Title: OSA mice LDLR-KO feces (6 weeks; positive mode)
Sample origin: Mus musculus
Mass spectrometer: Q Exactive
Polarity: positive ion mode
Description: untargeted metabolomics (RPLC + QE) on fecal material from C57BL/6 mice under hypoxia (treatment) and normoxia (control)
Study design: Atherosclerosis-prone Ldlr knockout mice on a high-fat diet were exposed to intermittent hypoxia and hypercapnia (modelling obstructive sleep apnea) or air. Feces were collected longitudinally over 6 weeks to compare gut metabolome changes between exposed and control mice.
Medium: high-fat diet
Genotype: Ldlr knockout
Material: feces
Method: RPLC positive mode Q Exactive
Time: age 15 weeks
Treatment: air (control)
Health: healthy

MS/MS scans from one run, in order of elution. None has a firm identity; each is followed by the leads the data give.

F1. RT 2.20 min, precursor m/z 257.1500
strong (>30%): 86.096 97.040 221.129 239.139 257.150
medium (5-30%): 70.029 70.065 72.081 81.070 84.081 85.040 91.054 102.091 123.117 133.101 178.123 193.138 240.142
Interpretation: Tentatively O=C(O)CCCCCCC1OCC2NC(=O)NC21 (C12H20N2O4, [M+H]+). (p = 0.55).
Assigned peaks: m/z 70.029 C3H4NO+ (C9H17NO3 lost); m/z 70.065 C4H8N+ (C8H13NO4 lost); m/z 72.081 C4H10N+ (C8H11NO4 lost); m/z 81.070 C6H9+ (C6H12N2O4 lost); m/z 84.081 C5H10N+ (C7H11NO4 lost); m/z 85.040 C3H5N2O+ (C9H16O3 lost); m/z 86.096 C5H12N+ (C7H9NO4 lost); m/z 91.054 C7H7+ (C5H14N2O4 lost); m/z 97.040 C4H5N2O+ (C8H16O3 lost); m/z 102.091 C5H12NO+ (C7H9NO3 lost); m/z 123.117 C9H15+ (C3H6N2O4 lost); m/z 133.101 C10H13+ (C2H8N2O4 lost); m/z 178.123 C11H16NO+ (CH5NO3 lost); m/z 221.129 C12H17N2O2+ (2 H2O lost); m/z 239.139 C12H19N2O3+ (H2O lost); m/z 257.150 precursor
Chance of each structure for C12H20N2O4 [M+H]+: O=C(O)CCCCCCC1OCC2NC(=O)NC21 0.55; something else 0.45

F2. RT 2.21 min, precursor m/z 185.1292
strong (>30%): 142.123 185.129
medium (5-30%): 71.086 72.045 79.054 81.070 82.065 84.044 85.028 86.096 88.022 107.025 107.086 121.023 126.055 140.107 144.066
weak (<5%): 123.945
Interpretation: Likely formula C9H16N2O2 ([M+H]+, ion C9H17N2O2+). (p = 0.85).
Assigned peaks: m/z 71.086 C5H11+ (C4H6N2O2 lost); m/z 72.045 C3H6NO+ (C6H11NO lost); m/z 79.054 C6H7+ (C3H10N2O2 lost); m/z 81.070 C6H9+ (C3H8N2O2 lost); m/z 82.065 C5H8N+ (C4H9NO2 lost); m/z 84.044 C4H6NO+ (C5H11NO lost); m/z 85.028 C4H5O2+ (C5H12N2 lost); m/z 86.096 C5H12N+ (C4H5NO2 lost); m/z 107.086 C8H11+ (CH6N2O2 lost); m/z 126.055 C6H8NO2+ (C3H9N lost); m/z 140.107 C8H14NO+ (CH3NO lost); m/z 142.123 C8H16NO+ (HNCO lost); m/z 185.129 precursor

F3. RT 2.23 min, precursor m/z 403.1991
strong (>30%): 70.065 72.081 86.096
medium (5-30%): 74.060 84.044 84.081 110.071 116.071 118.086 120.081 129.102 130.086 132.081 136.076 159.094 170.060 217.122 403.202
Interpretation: Ion formula probably C20H27N4O5+. (p = 0.70).
Assigned peaks: m/z 70.065 C4H8N+; m/z 72.081 C4H10N+; m/z 74.060 C3H8NO+; m/z 84.044 C4H6NO+; m/z 84.081 C5H10N+; m/z 86.096 C5H12N+; m/z 110.071 C5H8N3+; m/z 116.071 C5H10NO2+; m/z 118.086 C5H12NO2+; m/z 120.081 C8H10N+; m/z 129.102 C6H13N2O+; m/z 130.086 C6H12NO2+; m/z 132.081 C9H10N+; m/z 136.076 C8H10NO+; m/z 170.060 C11H8NO+; m/z 217.122 C14H17O2+ (C6H10N4O3 lost); m/z 403.202 precursor

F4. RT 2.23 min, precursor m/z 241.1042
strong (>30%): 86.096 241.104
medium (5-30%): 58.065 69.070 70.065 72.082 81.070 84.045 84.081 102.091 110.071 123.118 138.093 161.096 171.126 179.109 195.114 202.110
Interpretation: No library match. No confident formula. Small ions: 86.096 C5H12N+, 84.081 C5H10N+, 81.070 C6H9+, 69.070 C5H9+. Possible markers: 86.096 (leucine or isoleucine immonium), 84.081 (lysine or pipecolate immonium).

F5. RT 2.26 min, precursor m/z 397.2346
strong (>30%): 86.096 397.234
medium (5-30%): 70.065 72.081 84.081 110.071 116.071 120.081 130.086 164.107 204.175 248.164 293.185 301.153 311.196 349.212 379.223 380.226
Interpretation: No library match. Ranked ion formulas (unconfirmed): C20H33N2O6+ 0.25. Losses from the precursor: H2O to 379.223. Small ions: 120.081 C8H10N+, 116.071 C5H10NO2+, 86.096 C5H12N+, 84.081 C5H10N+, 72.081 C4H10N+, 70.065 C4H8N+. Possible markers: 120.081 (phenylalanine immonium), 86.096 (leucine or isoleucine immonium), 84.081 (lysine or pipecolate immonium).

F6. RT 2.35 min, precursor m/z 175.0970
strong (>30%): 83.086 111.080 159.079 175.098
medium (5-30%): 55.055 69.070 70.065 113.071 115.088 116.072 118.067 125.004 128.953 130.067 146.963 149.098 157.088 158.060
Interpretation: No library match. No confident formula. Losses from the precursor: CH2O2 + H2O to 111.080. Small ions: 113.071 C5H9N2O+, 83.086 C6H11+, 70.065 C4H8N+, 69.070 C5H9+, 55.055 C4H7+. Possible markers: 70.065 (proline immonium).

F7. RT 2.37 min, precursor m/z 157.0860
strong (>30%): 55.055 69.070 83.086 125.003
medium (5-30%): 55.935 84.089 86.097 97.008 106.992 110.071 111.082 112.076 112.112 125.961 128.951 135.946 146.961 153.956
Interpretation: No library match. No confident formula. Losses from the precursor: C2H2O3 to 83.086. Small ions: 83.086 C6H11+, 69.070 C5H9+, 55.055 C4H7+.

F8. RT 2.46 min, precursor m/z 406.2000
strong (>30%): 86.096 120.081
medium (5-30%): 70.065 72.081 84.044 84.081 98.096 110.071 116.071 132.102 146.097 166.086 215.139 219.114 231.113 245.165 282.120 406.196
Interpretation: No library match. No confident formula. Small ions: 146.097 C10H12N+, 120.081 C8H10N+, 116.071 C5H10NO2+, 98.096 C6H12N+, 86.096 C5H12N+, 84.081 C5H10N+, 84.044 C4H6NO+, 72.081 C4H10N+, 70.065 C4H8N+. Possible markers: 120.081 (phenylalanine immonium), 86.096 (leucine or isoleucine immonium), 70.065 (proline immonium).

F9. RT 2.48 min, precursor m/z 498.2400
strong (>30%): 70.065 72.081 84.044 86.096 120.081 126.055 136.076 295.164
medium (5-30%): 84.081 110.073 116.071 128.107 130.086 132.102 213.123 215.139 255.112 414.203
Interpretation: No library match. No confident formula. Small ions: 120.081 C8H10N+, 116.071 C5H10NO2+, 86.096 C5H12N+, 84.081 C5H10N+, 84.044 C4H6NO+, 72.081 C4H10N+, 70.065 C4H8N+. Possible markers: 120.081 (phenylalanine immonium), 86.096 (leucine or isoleucine immonium), 84.081 (lysine or pipecolate immonium).

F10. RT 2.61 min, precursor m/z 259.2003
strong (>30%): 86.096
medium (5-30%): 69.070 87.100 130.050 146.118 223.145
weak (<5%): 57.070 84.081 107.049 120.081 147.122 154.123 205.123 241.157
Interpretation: Likely Leu-leu-ome, COC(=O)C(CC(C)C)NC(=O)C(N)CC(C)C or a close isomer (C13H26N2O3, [M+H]+). Class: Carboxylic acids and derivatives. (p = 0.74).
Assigned peaks: m/z 69.070 C5H9+ (C8H18N2O3 lost); m/z 86.096 C5H12N+ (C8H15NO3 lost); m/z 130.050 C5H8NO3+ (C8H19N lost); m/z 146.118 C7H16NO2+ (C6H11NO lost); m/z 154.123 C9H16NO+ (C4H11NO2 lost)
Chance of each structure for C13H26N2O3 [M+H]+: Leu-leu-ome, COC(=O)C(CC(C)C)NC(=O)C(N)CC(C)C 0.49; something else 0.51

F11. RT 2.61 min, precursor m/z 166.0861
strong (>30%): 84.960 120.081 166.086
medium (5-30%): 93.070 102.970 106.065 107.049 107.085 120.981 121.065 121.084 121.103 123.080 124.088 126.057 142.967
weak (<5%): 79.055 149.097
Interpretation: Likely Phenylalanine, NC(Cc1ccccc1)C(=O)O (C9H11NO2, [M+H]+). (p = 0.79).
Assigned peaks: m/z 79.055 C6H7+ (piece *c1ccccc1); m/z 93.070 C7H9+ (piece *Cc1ccccc1); m/z 106.065 C7H8N+ (C2H4O2 lost); m/z 107.049 C7H7O+ (C2H5NO lost); m/z 107.085 C8H11+ (CHNO2 lost); m/z 120.081 C8H10N+ phenylalanine immonium; m/z 121.065 C8H9O+ (CH3NO lost); m/z 123.080 C8H11O+ (HNCO lost); m/z 166.086 precursor
Chance of each structure for C9H11NO2 [M+H]+: Phenylalanine, NC(Cc1ccccc1)C(=O)O 0.79; something else 0.21

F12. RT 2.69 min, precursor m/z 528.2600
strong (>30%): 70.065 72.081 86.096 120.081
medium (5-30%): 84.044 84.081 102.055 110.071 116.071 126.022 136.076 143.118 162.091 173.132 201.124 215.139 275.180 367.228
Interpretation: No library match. No confident formula. Small ions: 120.081 C8H10N+, 116.071 C5H10NO2+, 102.055 C4H8NO2+, 86.096 C5H12N+, 84.081 C5H10N+, 84.044 C4H6NO+, 72.081 C4H10N+, 70.065 C4H8N+. Possible markers: 120.081 (phenylalanine immonium), 86.096 (leucine or isoleucine immonium), 70.065 (proline immonium).

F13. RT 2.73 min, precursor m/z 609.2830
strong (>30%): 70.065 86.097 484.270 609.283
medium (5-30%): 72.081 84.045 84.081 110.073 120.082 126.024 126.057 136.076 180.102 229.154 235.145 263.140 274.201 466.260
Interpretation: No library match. No confident formula. Small ions: 136.076 C8H10NO+, 86.097 C5H12N+, 84.081 C5H10N+, 84.045 C4H6NO+, 72.081 C4H10N+, 70.065 C4H8N+. Possible markers: 136.076 (tyrosine immonium), 86.097 (leucine or isoleucine immonium), 84.045 (glutamate or glutamine fragment).

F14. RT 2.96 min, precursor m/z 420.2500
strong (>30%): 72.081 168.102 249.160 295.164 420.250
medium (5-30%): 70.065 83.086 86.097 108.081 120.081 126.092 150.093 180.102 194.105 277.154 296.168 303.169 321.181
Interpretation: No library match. Ranked ion formulas (unconfirmed): C22H34N3O5+ 0.66. The first would be C22H33N3O5 as [M+H]+. If C22H34N3O5+: assigned ions: 321.181 C17H25N2O4+, 303.169 C17H23N2O3+, 295.164 C15H23N2O4+, 277.154 C15H21N2O3+, 249.160 C14H21N2O2+, 180.102 C10H14NO2+, 168.102 C9H14NO2+, 126.092 C7H12NO+, 120.081 C8H10N+, 108.081 C7H10N+, 86.097 C5H12N+, 83.086 C6H11+, 72.081 C4H10N+, 70.065 C4H8N+.

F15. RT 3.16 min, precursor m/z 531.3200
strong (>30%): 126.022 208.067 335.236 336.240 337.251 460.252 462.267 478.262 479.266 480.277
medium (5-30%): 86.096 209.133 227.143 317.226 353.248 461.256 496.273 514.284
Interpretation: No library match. No confident formula. Small ions: 86.096 C5H12N+. Possible markers: 86.096 (leucine or isoleucine immonium).

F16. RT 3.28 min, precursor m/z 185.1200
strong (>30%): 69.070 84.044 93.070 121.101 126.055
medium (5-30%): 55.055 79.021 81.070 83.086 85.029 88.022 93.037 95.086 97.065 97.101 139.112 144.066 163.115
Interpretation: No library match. No confident formula.

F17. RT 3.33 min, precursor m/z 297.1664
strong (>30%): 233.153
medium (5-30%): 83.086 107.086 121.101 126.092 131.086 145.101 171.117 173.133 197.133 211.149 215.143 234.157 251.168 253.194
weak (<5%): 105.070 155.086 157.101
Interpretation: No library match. No confident formula. Small ions: 173.133 C13H17+, 171.117 C13H15+, 145.101 C11H13+, 131.086 C10H11+, 121.101 C9H13+, 107.086 C8H11+, 83.086 C6H11+.

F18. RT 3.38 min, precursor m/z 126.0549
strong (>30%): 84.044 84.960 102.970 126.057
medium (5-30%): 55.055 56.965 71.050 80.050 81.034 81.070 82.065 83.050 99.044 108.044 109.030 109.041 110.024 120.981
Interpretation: Ion formula probably C6H8NO2+.

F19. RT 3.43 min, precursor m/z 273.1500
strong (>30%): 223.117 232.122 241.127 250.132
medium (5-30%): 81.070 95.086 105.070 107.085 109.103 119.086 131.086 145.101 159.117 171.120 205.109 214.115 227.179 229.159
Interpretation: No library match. No confident formula. Losses from the precursor: CO2 to 229.159. Small ions: 159.117 C12H15+, 145.101 C11H13+, 131.086 C10H11+, 119.086 C9H11+, 107.085 C8H11+, 105.070 C8H9+, 95.086 C7H11+, 81.070 C6H9+.

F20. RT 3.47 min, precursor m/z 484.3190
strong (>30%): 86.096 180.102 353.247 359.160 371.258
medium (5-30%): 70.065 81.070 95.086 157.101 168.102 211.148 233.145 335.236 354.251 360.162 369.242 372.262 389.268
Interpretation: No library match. No confident formula. Small ions: 157.101 C12H13+, 95.086 C7H11+, 86.096 C5H12N+, 81.070 C6H9+, 70.065 C4H8N+. Possible markers: 86.096 (leucine or isoleucine immonium), 70.065 (proline immonium).

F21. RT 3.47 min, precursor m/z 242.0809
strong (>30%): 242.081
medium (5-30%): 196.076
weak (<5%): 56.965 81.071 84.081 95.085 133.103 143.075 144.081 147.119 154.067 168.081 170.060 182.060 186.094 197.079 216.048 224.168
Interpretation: Likely formula C14H11NO3 ([M+H]+, ion C14H12NO3+). (p = 0.77).
Assigned peaks: m/z 144.081 C10H10N+ (C4H2O3 lost); m/z 168.081 C12H10N+ (C2H2O3 lost); m/z 170.060 C11H8NO+ (C3H4O2 lost); m/z 182.060 C12H8NO+ (C2H4O2 lost); m/z 196.076 C13H10NO+ (CH2O2 lost); m/z 242.081 precursor

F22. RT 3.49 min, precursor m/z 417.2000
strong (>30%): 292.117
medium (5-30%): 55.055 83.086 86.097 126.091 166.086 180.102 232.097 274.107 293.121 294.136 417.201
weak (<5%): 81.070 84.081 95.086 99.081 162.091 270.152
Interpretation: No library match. No confident formula. Small ions: 86.097 C5H12N+, 83.086 C6H11+, 55.055 C4H7+.

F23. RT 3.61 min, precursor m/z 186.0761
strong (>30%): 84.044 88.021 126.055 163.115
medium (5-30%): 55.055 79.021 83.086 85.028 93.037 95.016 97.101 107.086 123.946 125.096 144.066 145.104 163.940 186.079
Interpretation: Composition C8H12NO4+; not identified further.

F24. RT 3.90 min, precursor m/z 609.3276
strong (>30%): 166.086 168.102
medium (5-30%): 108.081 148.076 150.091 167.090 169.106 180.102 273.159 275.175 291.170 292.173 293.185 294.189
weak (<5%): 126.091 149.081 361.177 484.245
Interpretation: Likely formula C33H44N4O7 ([M+H]+, ion C33H45N4O7+). (p = 0.88).
Assigned peaks: m/z 108.081 C7H10N+; m/z 148.076 C9H10NO+; m/z 150.091 C9H12NO+; m/z 166.086 C9H12NO2+; m/z 168.102 C9H14NO2+; m/z 180.102 C10H14NO2+; m/z 273.159 C16H21N2O2+; m/z 275.175 C16H23N2O2+; m/z 291.170 C16H23N2O3+; m/z 293.185 C16H25N2O3+
Chance of each structure for C33H44N4O7 [M+H]+: CCC1=C(C)C(Cc2[nH]c(Cc3[nH]c(CC4NC(=O)C(C)=C4CCO)c(C)c3CCC(=O)O)c(CCC(=O)O)c2C)NC1=O 0.10; something else 0.90

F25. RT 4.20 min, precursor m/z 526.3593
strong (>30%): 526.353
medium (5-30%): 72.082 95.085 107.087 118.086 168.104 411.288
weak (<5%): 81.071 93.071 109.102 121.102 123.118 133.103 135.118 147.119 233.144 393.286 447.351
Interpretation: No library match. No confident formula. Small ions: 118.086 C5H12NO2+, 109.102 C8H13+, 107.087 C8H11+, 95.085 C7H11+, 93.071 C7H9+, 81.071 C6H9+, 72.082 C4H10N+.
